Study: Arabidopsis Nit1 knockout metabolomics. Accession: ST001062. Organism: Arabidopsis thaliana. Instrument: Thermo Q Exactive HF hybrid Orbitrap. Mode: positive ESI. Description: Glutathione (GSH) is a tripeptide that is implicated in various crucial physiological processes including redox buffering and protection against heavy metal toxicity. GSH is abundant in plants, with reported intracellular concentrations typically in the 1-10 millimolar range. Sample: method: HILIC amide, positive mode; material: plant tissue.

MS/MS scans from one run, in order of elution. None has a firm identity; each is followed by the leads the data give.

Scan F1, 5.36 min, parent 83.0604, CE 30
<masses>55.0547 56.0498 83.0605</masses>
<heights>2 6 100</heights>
<ann>"" "C3H6N+ (loss of HCN)" "C4H7N2+ (precursor)"</ann>
The ion is C4H7N2+. Possibly formed in the source.

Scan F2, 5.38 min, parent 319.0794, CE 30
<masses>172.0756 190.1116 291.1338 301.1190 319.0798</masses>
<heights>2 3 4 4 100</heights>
The ion is C11H20KO8+. Another ion of the same compound would help confirm this.

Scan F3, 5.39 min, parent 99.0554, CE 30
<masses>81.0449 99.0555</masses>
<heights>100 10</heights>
<ann>"C4H5N2+ (loss of H2O)" "C4H7N2O+ (precursor)"</ann>
Likely 1H-imidazol-5-ylmethanol, OCc1cnc[nH]1 (C4H6N2O, [M+H]+). Likely class: Azoles. A better scan would help confirm this.
Candidates for C4H6N2O [M+H]+, with the chance of each: 1H-imidazol-5-ylmethanol, OCc1cnc[nH]1, p=0.71; 2H-imidazol-2-ylmethanol, OCC1N=CC=N1, p=0.05; 4H-pyrazol-3-ylmethanol, OCC1=NN=CC1, p=0.04; something else, p=0.20

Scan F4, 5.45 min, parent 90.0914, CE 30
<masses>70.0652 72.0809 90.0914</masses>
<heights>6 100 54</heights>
<ann>"" "C4H10N+ (loss of H2O)" "C4H12NO+ (precursor)"</ann>
Likely Dimethylethanolamine, CN(C)CCO (C4H11NO, [M+H]+). Likely class: Organonitrogen compounds.
Candidates for C4H11NO [M+H]+, with the chance of each: Dimethylethanolamine, CN(C)CCO, p=0.77; something else, p=0.23

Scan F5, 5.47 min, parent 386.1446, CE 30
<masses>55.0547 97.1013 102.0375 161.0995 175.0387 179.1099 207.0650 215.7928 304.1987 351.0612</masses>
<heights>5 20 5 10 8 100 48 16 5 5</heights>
The ion is C17H24NO9+. A better scan would help confirm this. Much of the strong signal is not assigned to this ion.

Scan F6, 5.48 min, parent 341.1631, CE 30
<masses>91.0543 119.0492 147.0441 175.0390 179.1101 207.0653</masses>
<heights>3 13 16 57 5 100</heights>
Ranked ion formulas (unconfirmed): C16H26N2O4P+ 0.13. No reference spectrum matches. The spectrum may be mixed.

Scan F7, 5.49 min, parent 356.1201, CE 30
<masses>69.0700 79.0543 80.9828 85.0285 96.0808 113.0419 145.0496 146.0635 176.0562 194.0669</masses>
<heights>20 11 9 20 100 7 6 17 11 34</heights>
<ann>"C5H9+" "C6H7+" "" "C4H5O2+" "C6H10N+" "C6H9S+" "C6H9O4+" "C6H12NOS+" "C7H14NS2+" "C7H16NOS2+"</ann>
Likely 5-Methylthiopentyldesulfoglucosinolate, CSCCCCCC(=NO)SC1OC(CO)C(O)C(O)C1O (C13H25NO6S2, [M+H]+). Likely class: Organooxygen compounds.
Candidates for C13H25NO6S2 [M+H]+, with the chance of each: 5-Methylthiopentyldesulfoglucosinolate, CSCCCCCC(=NO)SC1OC(CO)C(O)C(O)C1O, p=0.70; C[S+]([O-])CCCCCC(=N)SC1OC(CO)C(O)C(O)C1O, p=0.04; something else, p=0.26

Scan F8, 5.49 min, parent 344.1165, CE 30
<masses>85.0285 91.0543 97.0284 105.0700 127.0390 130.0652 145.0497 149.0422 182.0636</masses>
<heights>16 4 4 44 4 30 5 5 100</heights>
<ann>"C4H5O2+" "C7H7+ benzyl/tropylium" "" "C8H9+" "C6H7O3+" "C9H8N+" "C6H9O4+" "C9H9S+" "C9H12NOS+"</ann>
Likely Desulfogluconasturtiin, OCC1OC(SC(CCc2ccccc2)=NO)C(O)C(O)C1O (C15H21NO6S, [M+H]+). Likely class: Organooxygen compounds.
Candidates for C15H21NO6S [M+H]+, with the chance of each: Desulfogluconasturtiin, OCC1OC(SC(CCc2ccccc2)=NO)C(O)C(O)C1O, p=0.74; something else, p=0.26

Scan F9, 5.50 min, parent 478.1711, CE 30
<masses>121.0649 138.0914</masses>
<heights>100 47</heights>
<ann>"C8H9O+" "C8H12NO+"</ann>
Best ion formula, uncertain: C23H28NO10+.

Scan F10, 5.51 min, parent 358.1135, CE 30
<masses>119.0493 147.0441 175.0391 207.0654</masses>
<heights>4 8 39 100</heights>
<ann>"C8H7O+" "C9H7O2+" "C10H7O3+" "C11H11O4+"</ann>
Tentatively Sinapoyl malate, COc1cc(C=CC(=O)OC(CC(=O)O)C(=O)O)cc(OC)c1O (C15H16O9, [M+NH4]+). Likely class: Cinnamic acids and derivatives.
Candidates for C15H16O9 [M+NH4]+, with the chance of each: Sinapoyl malate, COc1cc(C=CC(=O)OC(CC(=O)O)C(=O)O)cc(OC)c1O, p=0.55; something else, p=0.45

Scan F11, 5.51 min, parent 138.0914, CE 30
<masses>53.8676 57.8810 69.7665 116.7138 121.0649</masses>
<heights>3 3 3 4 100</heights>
<ann>"" "" "" "" "C8H9O+ (loss of NH3)"</ann>
The ion is C8H12NO+. A better scan would help confirm this.

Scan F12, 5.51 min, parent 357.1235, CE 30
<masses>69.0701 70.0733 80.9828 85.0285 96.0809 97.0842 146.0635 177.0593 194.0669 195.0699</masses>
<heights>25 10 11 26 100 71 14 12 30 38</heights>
Tentatively 5-Methylthiopentyldesulfoglucosinolate, CSCCCCCC(=NO)SC1OC(CO)C(O)C(O)C1O (C13H25NO6S2, [M+H]+). Likely class: Organooxygen compounds. What was isolated is the M+1 isotope of that ion.

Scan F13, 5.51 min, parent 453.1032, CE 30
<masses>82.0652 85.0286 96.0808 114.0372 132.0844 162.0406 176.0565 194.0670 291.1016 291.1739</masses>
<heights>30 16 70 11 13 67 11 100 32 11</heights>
<ann>"C5H8N+" "C4H5O2+" "C6H10N+" "C5H8NS+" "C6H14NS+" "" "C7H14NS2+" "" "" ""</ann>
Tentatively 5-Methylthio-n-pentyl glucosinolate, CSCCCCCC(=NOS(=O)(=O)O)SC1OC(CO)C(O)C(O)C1O (C13H25NO9S3, [M+NH4]+). Likely class: Organooxygen compounds.
Candidates for C13H25NO9S3 [M+NH4]+, with the chance of each: 5-Methylthio-n-pentyl glucosinolate, CSCCCCCC(=NOS(=O)(=O)O)SC1OC(CO)C(O)C(O)C1O, p=0.62; something else, p=0.38

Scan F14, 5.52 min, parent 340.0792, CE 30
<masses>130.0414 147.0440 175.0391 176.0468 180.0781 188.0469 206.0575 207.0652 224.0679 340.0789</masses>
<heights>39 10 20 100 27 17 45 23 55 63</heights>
<ann>"C9H6O+•" "C9H7O2+" "C10H7O3+" "C8H11KNO+" "C8H15KNO+" "C9H11KNO+" "C9H13KNO2+" "C11H11O4+" "C9H15KNO3+" "C13H19KNO7+ (precursor)"</ann>
Best ion formula, uncertain: C13H19KNO7+. Another ion of the same compound would help confirm this.

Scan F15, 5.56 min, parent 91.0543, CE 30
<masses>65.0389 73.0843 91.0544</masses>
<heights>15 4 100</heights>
<ann>"C5H5+ (loss of C2H2)" "" "C7H7+ (precursor)"</ann>
Best ion formula, uncertain: C7H7+. A better scan would help confirm this.

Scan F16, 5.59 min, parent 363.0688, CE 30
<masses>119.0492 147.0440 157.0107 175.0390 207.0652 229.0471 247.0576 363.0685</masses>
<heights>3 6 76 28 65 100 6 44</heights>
<ann>"" "C9H7O2+ coumaroyl acylium" "C4H6NaO5+" "C10H7O3+" "C11H11O4+" "C11H10NaO4+" "C11H12NaO5+" "C15H16NaO9+ (precursor)"</ann>
Likely Sinapoyl malate, COc1cc(C=CC(=O)OC(CC(=O)O)C(=O)O)cc(OC)c1O (C15H16O9, [M+Na]+). Likely class: Cinnamic acids and derivatives.
Candidates for C15H16O9 [M+Na]+, with the chance of each: Sinapoyl malate, COc1cc(C=CC(=O)OC(CC(=O)O)C(=O)O)cc(OC)c1O, p=0.83; something else, p=0.17

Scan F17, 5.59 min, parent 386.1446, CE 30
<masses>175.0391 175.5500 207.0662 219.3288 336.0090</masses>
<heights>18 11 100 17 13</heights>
<ann>"C10H7O3+" "" "C11H11O4+" "" ""</ann>
The ion is C17H24NO9+.

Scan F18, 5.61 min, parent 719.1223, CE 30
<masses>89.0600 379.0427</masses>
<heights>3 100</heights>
<ann>"" "C15H16KO9+"</ann>
C30H32KO18+; most likely C30H32O18 as [M+K]+. No structure assigned. Another ion of the same compound would help confirm this.

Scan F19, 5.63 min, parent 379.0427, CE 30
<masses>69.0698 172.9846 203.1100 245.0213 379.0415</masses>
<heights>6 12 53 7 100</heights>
The ion is C15H16KO9+. Another ion of the same compound would help confirm this.

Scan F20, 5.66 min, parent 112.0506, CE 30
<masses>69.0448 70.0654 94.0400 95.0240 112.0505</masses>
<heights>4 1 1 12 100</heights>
<ann>"C3H5N2+ (loss of HNCO)" "" "C4H4N3+ (loss of H2O)" "C4H3N2O+ (loss of NH3)" "C4H6N3O+ (precursor)"</ann>
[M+H]+ of C4H5N3O; probably Cytosine, N=c1ccnc(O)[nH]1 or a near isomer. Likely class: Diazines.
Candidates for C4H5N3O [M+H]+, with the chance of each: Cytosine, N=c1ccnc(O)[nH]1, p=0.45; something else, p=0.55

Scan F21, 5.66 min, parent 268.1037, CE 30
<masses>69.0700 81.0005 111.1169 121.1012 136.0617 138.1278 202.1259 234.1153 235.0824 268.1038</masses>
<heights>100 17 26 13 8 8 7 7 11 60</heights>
By mass alone: 136.0617 C5H6N5+, 121.1012 C9H13+. Ranked ion formulas (unconfirmed): C10H22NO3S2+ 0.43; C10H14N5O4+ 0.09. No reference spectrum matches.

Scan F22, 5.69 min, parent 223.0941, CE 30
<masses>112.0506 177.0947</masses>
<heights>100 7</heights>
<ann>"C4H6N3O+" ""</ann>
Best ion formula, uncertain: C8H11N6O2+.

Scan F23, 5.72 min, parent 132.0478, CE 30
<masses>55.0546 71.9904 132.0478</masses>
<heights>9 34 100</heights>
<ann>"C4H7+ (loss of CH3NOS)" "C2H2NS+ (loss of C3H8O)" "C5H10NOS+ (precursor)"</ann>
C5H10NOS+; most likely C5H9NOS as [M+H]+. No structure assigned. Likely class: Isothiocyanates.
Candidates for C5H9NOS [M+H]+, with the chance of each: 4-isothiocyanatobutan-1-ol, OCCCCN=C=S, p=0.15; 4-isothiocyanatobutan-2-ol, CC(O)CCN=C=S (in silico), p=0.04; something else, p=0.81

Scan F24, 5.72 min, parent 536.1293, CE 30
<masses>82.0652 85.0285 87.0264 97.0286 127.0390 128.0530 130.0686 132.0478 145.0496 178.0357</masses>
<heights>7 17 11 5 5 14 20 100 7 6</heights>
<ann>"C5H8N+" "C4H5O2+" "C4H7S+" "C5H5O2+" "C6H7O3+" "C6H10NS+" "C6H12NS+" "C5H10NOS+" "C6H9O4+" "C6H12NOS2+"</ann>
Best ion formula, uncertain: C18H34NO11S3+.

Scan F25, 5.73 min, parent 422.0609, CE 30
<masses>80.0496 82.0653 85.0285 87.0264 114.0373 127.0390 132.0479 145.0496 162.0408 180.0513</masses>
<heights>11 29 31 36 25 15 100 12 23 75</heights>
<ann>"C5H6N+" "C5H8N+" "C4H5O2+" "C4H7S+" "C5H8NS+" "C6H7O3+" "C5H10NOS+" "C6H9O4+" "" ""</ann>
Tentatively 4-Methylthiobutyl glucosinolate, CSCCCCC(=NOS(=O)(=O)O)SC1OC(CO)C(O)C(O)C1O (C12H23NO9S3, [M+H]+). Likely class: Organooxygen compounds.
Candidates for C12H23NO9S3 [M+H]+, with the chance of each: 4-Methylthiobutyl glucosinolate, CSCCCCC(=NOS(=O)(=O)O)SC1OC(CO)C(O)C(O)C1O, p=0.60; something else, p=0.40

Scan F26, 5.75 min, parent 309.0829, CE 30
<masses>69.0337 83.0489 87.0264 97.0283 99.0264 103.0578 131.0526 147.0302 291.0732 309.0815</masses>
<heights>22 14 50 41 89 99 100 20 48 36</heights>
Precursor loses H2O to 291.0732, C6H10O5 to 147.0302. By mass alone: 97.0283 C5H5O2+, 83.0489 C5H7O+, 69.0337 C4H5O+. No formula scored well. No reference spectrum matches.

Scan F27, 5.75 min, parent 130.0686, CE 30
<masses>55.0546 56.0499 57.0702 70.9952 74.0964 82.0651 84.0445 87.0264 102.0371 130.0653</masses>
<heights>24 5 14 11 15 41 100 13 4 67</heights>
Precursor loses CH4S to 82.0651. By mass alone: 82.0651 C5H8N+, 57.0702 C4H9+, 55.0546 C4H7+. No formula scored well. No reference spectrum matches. The spectrum may be mixed.

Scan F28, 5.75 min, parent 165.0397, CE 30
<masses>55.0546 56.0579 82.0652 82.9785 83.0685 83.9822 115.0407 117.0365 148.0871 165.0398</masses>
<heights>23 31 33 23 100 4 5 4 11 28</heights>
No formula scored well. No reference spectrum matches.

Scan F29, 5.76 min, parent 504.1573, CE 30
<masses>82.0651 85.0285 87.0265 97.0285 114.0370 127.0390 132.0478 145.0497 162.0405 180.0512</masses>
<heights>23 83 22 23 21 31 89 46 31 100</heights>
Precursor loses C12H20O10 to 180.0512. By mass alone: 145.0497 C6H9O4+, 127.0390 C6H7O3+, 97.0285 C5H5O2+, 85.0285 C4H5O2+, 82.0651 C5H8N+. Ranked ion formulas (unconfirmed): C18H34NO11S2+ 0.23. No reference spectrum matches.

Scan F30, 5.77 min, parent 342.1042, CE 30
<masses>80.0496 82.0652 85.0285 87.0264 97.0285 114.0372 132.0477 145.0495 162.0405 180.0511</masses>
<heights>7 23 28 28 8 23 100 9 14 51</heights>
<ann>"C5H6N+" "C5H8N+" "C4H5O2+" "C4H7S+" "C5H5O2+" "C5H8NS+" "C5H10NOS+" "C6H9O4+" "C6H12NS2+" "C6H14NOS2+"</ann>
Tentatively 4-(methylthio)butyldesulfoglucosinolate, CSCCCCC(=NO)SC1OC(CO)C(O)C(O)C1O (C12H23NO6S2, [M+H]+). Likely class: Organooxygen compounds.
Candidates for C12H23NO6S2 [M+H]+, with the chance of each: 4-(methylthio)butyldesulfoglucosinolate, CSCCCCC(=NO)SC1OC(CO)C(O)C(O)C1O, p=0.67; something else, p=0.33
